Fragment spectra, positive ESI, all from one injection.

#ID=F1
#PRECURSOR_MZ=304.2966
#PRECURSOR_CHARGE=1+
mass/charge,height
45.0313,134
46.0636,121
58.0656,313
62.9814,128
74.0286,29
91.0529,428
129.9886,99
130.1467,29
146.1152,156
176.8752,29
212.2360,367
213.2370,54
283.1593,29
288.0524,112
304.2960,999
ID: Likely Benzododecinium, CCCCCCCCCCCC[N+](C)(C)Cc1ccccc1 or a close isomer (C21H38N, [M]+). Estimated probability 0.87. Retention time: 20.3 min. Collision energy 20.
Assigned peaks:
  58.0656 = C3H8N+
  91.0529 = C7H7+
  212.2360 = C14H30N+ (C7H8 lost)
  304.2960 = C21H38N+ (precursor)
Structure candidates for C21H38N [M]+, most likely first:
  Benzododecinium, CCCCCCCCCCCC[N+](C)(C)Cc1ccccc1 0.87
  other 0.13

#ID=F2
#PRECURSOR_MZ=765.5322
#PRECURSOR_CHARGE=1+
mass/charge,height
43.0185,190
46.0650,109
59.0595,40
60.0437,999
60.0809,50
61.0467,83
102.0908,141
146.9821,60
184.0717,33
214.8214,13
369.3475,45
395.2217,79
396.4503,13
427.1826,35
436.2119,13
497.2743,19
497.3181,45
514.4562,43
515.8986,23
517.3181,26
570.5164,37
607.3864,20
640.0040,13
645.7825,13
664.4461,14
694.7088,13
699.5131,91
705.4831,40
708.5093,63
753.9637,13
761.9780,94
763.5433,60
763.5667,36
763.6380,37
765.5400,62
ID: Fragments with one fitting formula: 102.0908 C5H12NO+, 60.0437 C2H6NO+, 46.0650 C2H8N+. Retention time: 20.4 min. Collision energy 20.

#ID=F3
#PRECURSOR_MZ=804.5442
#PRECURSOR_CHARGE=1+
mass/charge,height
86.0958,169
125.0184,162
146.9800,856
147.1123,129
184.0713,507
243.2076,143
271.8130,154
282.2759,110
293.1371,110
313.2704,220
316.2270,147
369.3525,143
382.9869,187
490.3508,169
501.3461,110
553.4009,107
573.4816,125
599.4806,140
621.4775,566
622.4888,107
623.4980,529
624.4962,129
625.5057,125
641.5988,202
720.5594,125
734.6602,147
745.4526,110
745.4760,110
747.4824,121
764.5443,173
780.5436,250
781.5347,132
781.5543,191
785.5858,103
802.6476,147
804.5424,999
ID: Tentatively the lipid PC 36:4 (C44H80NO8P, [M+Na]+). Estimated probability 0.52. Retention time: 20.5 min. Collision energy 20.
Assigned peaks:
  86.0958 = C5H12N+
  146.9800 = C2H5NaO4P+
  293.1371 = C16H21O5+
  313.2704 = C19H37O3+
  501.3461 = C31H50O3P+
  573.4816 = C35H66NaO4+
  622.4888 = C35H70NNaO4P+
  720.5594 = C41H80NNaO5P+ (C3O3 lost)
  781.5543 = C44H80NO8P+•
  804.5424 = C44H80NNaO8P+ (precursor)

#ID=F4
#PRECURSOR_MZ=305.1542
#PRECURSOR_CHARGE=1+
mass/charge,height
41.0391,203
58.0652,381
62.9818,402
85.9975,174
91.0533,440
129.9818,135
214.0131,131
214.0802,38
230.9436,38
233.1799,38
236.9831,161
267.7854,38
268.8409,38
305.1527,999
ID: Fragments with one fitting formula: 91.0533 C7H7+, 58.0652 C3H8N+. Retention time: 20.5 min. Collision energy 20.

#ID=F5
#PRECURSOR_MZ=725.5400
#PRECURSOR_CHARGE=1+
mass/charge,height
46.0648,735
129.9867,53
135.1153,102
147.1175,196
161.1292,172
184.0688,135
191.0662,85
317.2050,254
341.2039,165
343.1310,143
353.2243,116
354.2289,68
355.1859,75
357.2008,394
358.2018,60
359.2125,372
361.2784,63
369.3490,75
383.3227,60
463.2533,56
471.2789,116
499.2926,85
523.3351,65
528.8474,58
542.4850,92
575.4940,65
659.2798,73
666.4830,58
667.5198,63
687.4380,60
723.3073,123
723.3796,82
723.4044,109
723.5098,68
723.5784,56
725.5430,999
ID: Fragments with one fitting formula: 135.1153 C10H15+, 46.0648 C2H8N+. Retention time: 20.7 min. Collision energy 20.

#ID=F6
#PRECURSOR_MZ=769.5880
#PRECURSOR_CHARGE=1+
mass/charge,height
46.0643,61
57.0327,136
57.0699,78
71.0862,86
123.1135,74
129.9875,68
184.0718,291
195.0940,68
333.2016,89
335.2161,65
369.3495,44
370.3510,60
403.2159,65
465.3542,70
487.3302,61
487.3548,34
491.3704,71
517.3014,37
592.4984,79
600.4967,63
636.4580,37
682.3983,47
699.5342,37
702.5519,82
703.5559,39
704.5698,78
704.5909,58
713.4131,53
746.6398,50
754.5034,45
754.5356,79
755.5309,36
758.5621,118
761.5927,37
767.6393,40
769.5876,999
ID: Fragments with one fitting formula: 57.0699 C4H9+, 57.0327 C3H5O+, 46.0643 C2H8N+. Retention time: 20.8 min. Collision energy 20.

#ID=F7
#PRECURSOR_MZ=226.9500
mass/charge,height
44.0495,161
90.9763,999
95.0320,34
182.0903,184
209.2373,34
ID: Formula candidates: C3H4N2O6PS+, score 0.12. Retention time: 20.9 min. Collision energy 20.

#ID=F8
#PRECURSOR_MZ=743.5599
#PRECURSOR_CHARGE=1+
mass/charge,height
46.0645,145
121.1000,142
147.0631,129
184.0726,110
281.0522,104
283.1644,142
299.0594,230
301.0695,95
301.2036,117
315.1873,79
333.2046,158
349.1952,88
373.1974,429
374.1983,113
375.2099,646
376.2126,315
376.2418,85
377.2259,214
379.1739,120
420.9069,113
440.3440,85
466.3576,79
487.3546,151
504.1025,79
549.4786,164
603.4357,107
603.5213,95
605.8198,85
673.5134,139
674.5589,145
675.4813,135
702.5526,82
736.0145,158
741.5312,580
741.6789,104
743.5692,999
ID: Fragments with one fitting formula: 121.1000 C9H13+, 46.0645 C2H8N+. Retention time: 20.9 min. Collision energy 20.

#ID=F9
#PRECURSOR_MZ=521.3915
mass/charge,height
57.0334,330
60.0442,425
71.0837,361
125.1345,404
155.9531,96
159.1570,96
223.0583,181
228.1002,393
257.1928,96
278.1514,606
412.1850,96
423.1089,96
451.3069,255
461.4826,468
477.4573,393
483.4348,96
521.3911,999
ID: Fragments with one fitting formula: 60.0442 C2H6NO+, 57.0334 C3H5O+. Retention time: 21.0 min. Collision energy 20.

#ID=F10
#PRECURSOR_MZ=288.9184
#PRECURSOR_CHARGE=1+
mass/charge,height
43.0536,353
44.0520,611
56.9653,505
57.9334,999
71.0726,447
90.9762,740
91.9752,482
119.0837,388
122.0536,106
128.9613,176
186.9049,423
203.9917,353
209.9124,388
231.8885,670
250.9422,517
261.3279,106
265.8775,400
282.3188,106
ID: Reads as inorganic or metal-containing ion. Estimated probability 0.65. Retention time: 21.1 min. Collision energy 20.

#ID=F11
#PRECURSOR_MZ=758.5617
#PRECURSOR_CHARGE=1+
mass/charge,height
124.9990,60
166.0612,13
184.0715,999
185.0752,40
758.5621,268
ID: Tentatively the lipid PC 34:2 (C42H80NO8P, [M+H]+). Estimated probability 0.54. Retention time: 21.1 min. Collision energy 20.
Assigned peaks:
  124.9990 = C2H6O4P+
  184.0715 = C5H15NO4P+
  758.5621 = C42H81NO8P+ (precursor)

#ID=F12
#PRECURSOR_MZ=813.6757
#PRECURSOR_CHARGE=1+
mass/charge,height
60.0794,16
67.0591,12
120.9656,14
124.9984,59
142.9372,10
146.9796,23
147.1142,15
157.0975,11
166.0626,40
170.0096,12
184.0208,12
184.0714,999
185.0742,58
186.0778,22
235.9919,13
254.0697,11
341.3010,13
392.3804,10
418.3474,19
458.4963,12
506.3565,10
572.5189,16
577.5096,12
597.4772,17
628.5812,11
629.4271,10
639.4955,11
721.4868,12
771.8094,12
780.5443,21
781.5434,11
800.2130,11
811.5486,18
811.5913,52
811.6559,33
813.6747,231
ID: Probably SM 42:2;O2, C47H93N2O6P, as [M+H]+. Estimated probability 0.88. Retention time: 21.1 min. Collision energy 20.
Assigned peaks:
  124.9984 = C2H6O4P+
  184.0714 = C5H15NO4P+
  813.6747 = C47H94N2O6P+ (precursor)

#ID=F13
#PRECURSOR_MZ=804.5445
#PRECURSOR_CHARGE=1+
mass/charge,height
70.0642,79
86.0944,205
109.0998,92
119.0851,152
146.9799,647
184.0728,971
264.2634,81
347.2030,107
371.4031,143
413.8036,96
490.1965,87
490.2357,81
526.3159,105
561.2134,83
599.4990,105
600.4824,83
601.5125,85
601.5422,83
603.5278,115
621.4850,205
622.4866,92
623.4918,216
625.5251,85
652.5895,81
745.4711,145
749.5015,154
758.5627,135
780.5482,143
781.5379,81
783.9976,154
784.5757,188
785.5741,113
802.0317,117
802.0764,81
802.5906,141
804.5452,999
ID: Ion formula probably C44H80NNaO8P+. A better scan would help confirm this. Estimated probability 0.84. Retention time: 21.1 min. Collision energy 20.
Assigned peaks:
  70.0642 = C4H8N+
  109.0998 = C8H13+
  119.0851 = C9H11+
  146.9799 = C2H5NaO4P+
  264.2634 = C16H35NNa+
  599.4990 = C39H67O4+
  601.5125 = C37H70NaO4+
  603.5278 = C37H72NaO4+
  621.4850 = C41H65O4+
  625.5251 = C36H75NaO4P+
  745.4711 = C41H71NaO8P+ (C3H9N lost)
  749.5015 = C41H75NaO8P+ (C3H5N lost)
  804.5452 = C44H80NNaO8P+ (precursor)

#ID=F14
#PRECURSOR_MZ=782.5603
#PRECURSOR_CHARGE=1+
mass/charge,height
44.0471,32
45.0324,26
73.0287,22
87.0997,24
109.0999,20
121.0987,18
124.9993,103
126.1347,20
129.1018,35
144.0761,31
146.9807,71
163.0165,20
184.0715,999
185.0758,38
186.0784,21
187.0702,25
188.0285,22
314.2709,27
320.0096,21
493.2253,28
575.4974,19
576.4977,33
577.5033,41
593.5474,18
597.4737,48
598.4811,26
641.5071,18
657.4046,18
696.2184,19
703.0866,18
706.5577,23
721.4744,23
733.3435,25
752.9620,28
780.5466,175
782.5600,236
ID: Ion formula probably C44H81NO8P+. Estimated probability 0.70. Retention time: 21.2 min. Collision energy 20.
Assigned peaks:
  124.9993 = C2H6O4P+
  184.0715 = C5H15NO4P+
  782.5600 = C44H81NO8P+ (precursor)

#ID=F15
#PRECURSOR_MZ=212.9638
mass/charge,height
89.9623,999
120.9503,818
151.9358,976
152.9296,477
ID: Reads as inorganic or metal-containing ion. Estimated probability 0.65. Retention time: 21.4 min. Collision energy 20.

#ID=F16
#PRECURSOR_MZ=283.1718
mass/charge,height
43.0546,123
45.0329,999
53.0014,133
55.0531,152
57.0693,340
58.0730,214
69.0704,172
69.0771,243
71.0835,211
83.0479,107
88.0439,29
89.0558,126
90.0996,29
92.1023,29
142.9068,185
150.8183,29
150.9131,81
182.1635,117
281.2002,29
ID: Fragments with one fitting formula: 57.0693 C4H9+, 45.0329 C2H5O+. Formula candidates: C12H27O7+, score 0.18. Retention time: 21.5 min. Collision energy 20.

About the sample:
Species: Homo sapiens
Instrument: Bruker TIMS tof MS
Extract: FASP residue (concentrate)
Material: urine
Run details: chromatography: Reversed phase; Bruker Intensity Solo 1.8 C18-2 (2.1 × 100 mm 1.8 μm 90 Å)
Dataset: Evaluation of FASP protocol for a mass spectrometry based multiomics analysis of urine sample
